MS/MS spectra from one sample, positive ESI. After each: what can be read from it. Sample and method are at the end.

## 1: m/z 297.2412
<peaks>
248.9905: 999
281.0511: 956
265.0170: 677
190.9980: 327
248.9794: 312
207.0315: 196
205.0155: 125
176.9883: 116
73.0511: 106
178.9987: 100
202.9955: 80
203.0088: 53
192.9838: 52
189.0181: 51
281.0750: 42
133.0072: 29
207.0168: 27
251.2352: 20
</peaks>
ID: Reads as siloxane background ion. RT 1887 s.

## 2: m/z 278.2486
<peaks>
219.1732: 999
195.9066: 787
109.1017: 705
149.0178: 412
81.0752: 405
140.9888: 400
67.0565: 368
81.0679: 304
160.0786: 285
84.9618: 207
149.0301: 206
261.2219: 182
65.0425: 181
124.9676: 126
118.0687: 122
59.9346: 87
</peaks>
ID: Best ion formula, uncertain: C18H32NO+. A better scan would help confirm this. RT 1889 s.

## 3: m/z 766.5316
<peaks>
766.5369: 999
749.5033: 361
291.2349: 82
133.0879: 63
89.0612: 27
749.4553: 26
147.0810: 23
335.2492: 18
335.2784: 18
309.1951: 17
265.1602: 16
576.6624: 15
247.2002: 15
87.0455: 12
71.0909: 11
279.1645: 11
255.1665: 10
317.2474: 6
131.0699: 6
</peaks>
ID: Best ion formula, uncertain: C39H76NO13+. This spectrum alone may not be enough to confirm it. RT 1900 s.
Possible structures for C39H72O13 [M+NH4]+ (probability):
- CCCCCCCCCc1ccc(OCCOCCOCCOCCOCCOCCOCCOCCOCCOCCOCCOCCO)cc1 (29%)
- something else (71%)
Peaks:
- 147.0810 C10H11O+
- 265.1602 C19H21O+
- 335.2784 C18H39O5+
- 749.5033 C39H73O13+
- 766.5369 C39H76NO13+ (precursor)

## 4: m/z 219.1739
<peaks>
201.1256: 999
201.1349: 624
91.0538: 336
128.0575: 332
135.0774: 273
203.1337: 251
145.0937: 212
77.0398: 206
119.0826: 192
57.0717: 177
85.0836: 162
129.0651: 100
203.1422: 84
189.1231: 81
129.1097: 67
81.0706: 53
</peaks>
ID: Fragments with one fitting formula: 91.0538 C7H7+, 81.0706 C6H9+. Commonly read as 91.0538 (benzyl or tropylium), though other structures fit. Formula: undetermined. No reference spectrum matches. RT 1885 s.

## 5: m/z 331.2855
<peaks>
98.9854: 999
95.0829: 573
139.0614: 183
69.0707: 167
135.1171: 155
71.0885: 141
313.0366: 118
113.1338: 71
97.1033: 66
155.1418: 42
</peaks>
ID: Fragments with one fitting formula: 69.0707 C5H9+. Formula: undetermined. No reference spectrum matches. RT 1896 s.

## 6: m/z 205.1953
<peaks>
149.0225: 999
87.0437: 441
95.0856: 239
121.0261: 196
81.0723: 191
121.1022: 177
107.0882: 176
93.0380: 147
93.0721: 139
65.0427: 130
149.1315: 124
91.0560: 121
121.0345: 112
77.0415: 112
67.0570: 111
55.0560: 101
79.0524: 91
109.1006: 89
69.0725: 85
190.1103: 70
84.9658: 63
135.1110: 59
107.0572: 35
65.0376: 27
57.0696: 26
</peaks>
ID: Best ion formula, uncertain: C15H25+. This spectrum alone may not be enough to confirm it. Much of the strong signal is not assigned to this ion. RT 1883 s.

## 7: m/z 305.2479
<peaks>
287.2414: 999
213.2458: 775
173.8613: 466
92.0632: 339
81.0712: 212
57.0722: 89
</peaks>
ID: Best ion formula, uncertain: C20H33O2+. RT 1896 s.

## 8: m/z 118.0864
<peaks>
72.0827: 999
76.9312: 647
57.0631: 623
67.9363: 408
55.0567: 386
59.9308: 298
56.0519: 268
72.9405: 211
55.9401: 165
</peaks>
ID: The ion is C5H12NO2+. Much of the strong signal is not assigned to this ion. RT 1884 s.

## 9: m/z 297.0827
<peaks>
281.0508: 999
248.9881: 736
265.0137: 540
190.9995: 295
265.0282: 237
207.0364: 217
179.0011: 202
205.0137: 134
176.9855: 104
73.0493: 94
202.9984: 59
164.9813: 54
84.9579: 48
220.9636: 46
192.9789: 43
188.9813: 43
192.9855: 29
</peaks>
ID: Reads as siloxane background ion. RT 1884 s.

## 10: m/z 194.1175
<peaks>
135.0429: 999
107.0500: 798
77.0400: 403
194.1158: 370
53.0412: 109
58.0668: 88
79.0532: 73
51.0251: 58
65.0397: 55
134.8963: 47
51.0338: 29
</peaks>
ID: Best ion formula, uncertain: C11H16NO2+. This spectrum alone may not be enough to confirm it. RT 1885 s.

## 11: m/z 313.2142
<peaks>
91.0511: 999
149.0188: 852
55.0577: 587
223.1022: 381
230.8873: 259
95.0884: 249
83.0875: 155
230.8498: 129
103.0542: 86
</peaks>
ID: Best ion formula, uncertain: C19H30NaO2+. RT 1901 s.

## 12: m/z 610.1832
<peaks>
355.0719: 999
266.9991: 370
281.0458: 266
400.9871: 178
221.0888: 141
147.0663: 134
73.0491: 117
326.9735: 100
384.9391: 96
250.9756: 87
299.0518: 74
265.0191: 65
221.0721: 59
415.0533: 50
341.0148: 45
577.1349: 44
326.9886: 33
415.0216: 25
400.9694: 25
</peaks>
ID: Reads as siloxane background ion. A better scan would help confirm this. RT 1882 s.

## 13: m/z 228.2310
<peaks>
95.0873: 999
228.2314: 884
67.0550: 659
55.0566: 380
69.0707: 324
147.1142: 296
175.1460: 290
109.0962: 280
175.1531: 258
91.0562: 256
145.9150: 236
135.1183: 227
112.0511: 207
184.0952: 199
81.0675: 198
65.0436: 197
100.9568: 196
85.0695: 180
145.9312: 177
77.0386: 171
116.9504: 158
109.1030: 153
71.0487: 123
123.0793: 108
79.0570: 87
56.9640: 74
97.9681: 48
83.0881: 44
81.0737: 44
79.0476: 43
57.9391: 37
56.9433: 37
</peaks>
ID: Fragments with one fitting formula: 69.0707 C5H9+. Formula: undetermined. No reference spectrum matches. RT 1892 s.

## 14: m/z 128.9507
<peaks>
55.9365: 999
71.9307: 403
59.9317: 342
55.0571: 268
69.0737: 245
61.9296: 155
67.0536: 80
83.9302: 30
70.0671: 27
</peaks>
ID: Reads as inorganic or metal-containing ion. RT 1883 s.

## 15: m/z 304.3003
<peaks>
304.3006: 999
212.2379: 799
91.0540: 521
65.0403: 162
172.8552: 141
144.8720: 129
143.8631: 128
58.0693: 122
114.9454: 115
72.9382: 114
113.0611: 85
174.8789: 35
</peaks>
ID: Benzododecinium, CCCCCCCCCCCC[N+](C)(C)Cc1ccccc1 or a close isomer (C21H38N, [M]+). Likely class: Benzene and substituted derivatives. A better scan would help confirm this. RT 1885 s.
Possible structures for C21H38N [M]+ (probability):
- Benzododecinium, CCCCCCCCCCCC[N+](C)(C)Cc1ccccc1 (90%)
- something else (10%)
Peaks:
- 91.0540 C7H7+
- 212.2379 C14H30N+
- 304.3006 C21H38N+ (precursor)

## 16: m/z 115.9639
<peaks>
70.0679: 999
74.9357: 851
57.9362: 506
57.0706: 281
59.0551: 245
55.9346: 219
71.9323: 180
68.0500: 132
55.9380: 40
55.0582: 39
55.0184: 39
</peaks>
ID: Formula: undetermined. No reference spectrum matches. RT 1886 s.

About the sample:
Source given for the study: vinegar
Instrument: Agilent 5977B,  TripleTOF5600
Material: commercial vinegar
Dataset: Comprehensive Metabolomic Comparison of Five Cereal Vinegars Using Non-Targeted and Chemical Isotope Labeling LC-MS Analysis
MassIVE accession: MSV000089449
